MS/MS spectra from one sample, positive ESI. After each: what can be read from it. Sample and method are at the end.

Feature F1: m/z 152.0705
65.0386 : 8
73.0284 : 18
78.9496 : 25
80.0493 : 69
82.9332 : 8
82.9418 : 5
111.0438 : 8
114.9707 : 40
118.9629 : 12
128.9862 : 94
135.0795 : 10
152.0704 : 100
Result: Composition C8H10NO2+; not identified further.

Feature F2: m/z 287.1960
58.0654 : 6 (C3H8N+)
75.0230 : 6
129.0100 : 8
139.0056 : 31
144.1019 : 100 (C7H14NO2+ loss of C7H13NO2)
174.9609 : 8
196.0455 : 12
Result: Tentative composition C14H27N2O4+.

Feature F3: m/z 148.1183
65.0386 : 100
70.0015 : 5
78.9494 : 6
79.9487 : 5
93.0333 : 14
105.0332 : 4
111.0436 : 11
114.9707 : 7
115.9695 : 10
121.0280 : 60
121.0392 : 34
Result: Unassigned.

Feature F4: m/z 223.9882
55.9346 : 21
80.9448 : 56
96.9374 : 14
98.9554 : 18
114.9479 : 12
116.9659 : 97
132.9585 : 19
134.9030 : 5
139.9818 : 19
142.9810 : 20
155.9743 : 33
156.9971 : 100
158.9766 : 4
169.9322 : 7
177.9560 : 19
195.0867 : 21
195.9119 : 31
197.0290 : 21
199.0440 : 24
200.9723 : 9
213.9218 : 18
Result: Reads as inorganic or metal-containing ion.

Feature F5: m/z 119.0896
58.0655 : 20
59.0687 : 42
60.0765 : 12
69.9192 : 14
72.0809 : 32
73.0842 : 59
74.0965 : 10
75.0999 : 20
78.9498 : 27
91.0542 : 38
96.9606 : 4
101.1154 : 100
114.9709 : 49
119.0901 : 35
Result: Losses from the precursor: CO2 to 75.0999, CH2O2 to 73.0842, C2H4O2 to 59.0687.

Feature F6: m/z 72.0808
53.0387 : 5
55.0545 : 100 (C4H7+ loss of NH3)
56.0497 : 9 (C3H6N+ loss of CH4)
57.0575 : 46
72.0807 : 70 (C4H10N+ precursor)
Result: Likely formula C4H9N ([M+H]+, ion C4H10N+).
Structure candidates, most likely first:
  Pyrrolidine, C1CCNC1 as [M+H]+: 0.42
  1-amino-2-methylpropan-2-ol, CC(C)(O)CN as [M+H-H2O]+: 0.05
  other: 0.53

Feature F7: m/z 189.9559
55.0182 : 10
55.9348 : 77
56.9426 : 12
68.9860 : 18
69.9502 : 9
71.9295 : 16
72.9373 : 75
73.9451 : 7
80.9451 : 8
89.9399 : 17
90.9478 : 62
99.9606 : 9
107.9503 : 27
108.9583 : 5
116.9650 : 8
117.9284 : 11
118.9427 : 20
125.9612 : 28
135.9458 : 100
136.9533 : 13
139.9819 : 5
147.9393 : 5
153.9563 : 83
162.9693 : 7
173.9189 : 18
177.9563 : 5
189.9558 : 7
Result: Reads as inorganic or metal-containing ion.

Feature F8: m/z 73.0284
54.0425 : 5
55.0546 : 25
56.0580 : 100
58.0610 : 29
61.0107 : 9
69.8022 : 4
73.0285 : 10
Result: Tentative composition C3H5O2+. This spectrum alone may not be enough to confirm it. Much of the strong signal is not assigned to this ion.

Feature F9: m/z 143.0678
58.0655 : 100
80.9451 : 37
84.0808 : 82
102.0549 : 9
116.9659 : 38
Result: By mass alone: 102.0549 C4H8NO2+.

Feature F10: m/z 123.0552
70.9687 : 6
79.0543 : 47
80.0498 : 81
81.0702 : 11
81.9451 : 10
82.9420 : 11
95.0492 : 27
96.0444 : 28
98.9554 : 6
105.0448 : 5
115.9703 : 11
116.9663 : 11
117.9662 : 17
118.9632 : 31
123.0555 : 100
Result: Tentatively Nicotinamide, NC(=O)c1cccnc1 (C6H6N2O, [M+H]+).

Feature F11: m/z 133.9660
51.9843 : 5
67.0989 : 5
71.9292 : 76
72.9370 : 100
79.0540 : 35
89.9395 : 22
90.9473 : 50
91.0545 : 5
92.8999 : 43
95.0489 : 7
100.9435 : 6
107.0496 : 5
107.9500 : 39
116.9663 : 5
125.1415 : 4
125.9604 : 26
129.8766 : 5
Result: Reads as inorganic or metal-containing ion.

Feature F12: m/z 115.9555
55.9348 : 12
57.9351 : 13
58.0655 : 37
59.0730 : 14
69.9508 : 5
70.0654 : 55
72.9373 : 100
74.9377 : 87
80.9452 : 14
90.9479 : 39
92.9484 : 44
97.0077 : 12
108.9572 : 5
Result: Reads as inorganic or metal-containing ion.

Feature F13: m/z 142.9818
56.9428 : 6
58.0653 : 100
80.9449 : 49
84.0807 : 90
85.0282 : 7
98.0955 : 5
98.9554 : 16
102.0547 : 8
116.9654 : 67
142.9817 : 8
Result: Not annotated.

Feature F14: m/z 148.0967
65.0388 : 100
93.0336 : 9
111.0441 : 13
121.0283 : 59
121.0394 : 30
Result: Composition C6H14NO3+; not identified further. Much of the strong signal is not assigned to this ion.

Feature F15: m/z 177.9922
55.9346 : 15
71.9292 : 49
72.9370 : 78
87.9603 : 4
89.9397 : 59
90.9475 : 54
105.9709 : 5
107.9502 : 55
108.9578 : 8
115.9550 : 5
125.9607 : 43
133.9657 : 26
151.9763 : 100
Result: Reads as inorganic or metal-containing ion.

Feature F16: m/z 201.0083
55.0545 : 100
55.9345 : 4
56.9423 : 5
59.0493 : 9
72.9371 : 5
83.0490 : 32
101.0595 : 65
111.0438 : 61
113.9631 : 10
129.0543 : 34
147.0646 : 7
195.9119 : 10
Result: By mass alone: 59.0493 C3H7O+.
